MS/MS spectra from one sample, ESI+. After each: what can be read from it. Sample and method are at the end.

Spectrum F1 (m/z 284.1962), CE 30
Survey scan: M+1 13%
strong (>30%): 212.0948 239.1386 [C12H19N2O3+]
medium (5-30%): 83.0003 97.0653 [C6H9O+] 97.1017 [C7H13+] 129.8648 175.0008 193.1335 [C11H17N2O+] 209.1279 [C11H17N2O2+] 221.1279 [C12H17N2O2+] 240.1420 254.2299 255.1581 268.1764
Assignment: Best ion formula, uncertain: C14H26N3O3+. A better scan would help confirm this. (p = 0.79). Retention 97 s.

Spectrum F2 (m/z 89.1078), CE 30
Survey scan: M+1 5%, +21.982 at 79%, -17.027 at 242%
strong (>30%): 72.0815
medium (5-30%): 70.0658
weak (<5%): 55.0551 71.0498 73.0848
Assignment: Losses from the precursor: NH3 to 72.0815. By mass alone: 72.0815 C4H10N+. Retention 98 s.

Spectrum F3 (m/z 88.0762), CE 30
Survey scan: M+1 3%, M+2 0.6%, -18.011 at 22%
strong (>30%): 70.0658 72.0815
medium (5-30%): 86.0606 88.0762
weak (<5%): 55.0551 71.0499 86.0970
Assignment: Losses from the precursor: H2O to 70.0658. By mass alone: 86.0606 C4H8NO+, 72.0815 C4H10N+, 70.0658 C4H8N+. Retention 98 s.

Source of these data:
Source: Mus musculus gut microbiota
Acquired on: Thermo Q Exactive Orbitrap
Dose: 4 g/L
Time: 24 h
Method: HILIC positive mode
Material: culture medium of fecal microbiota
Treatment: 13C-inulin
Run details: matrix: Media
Title: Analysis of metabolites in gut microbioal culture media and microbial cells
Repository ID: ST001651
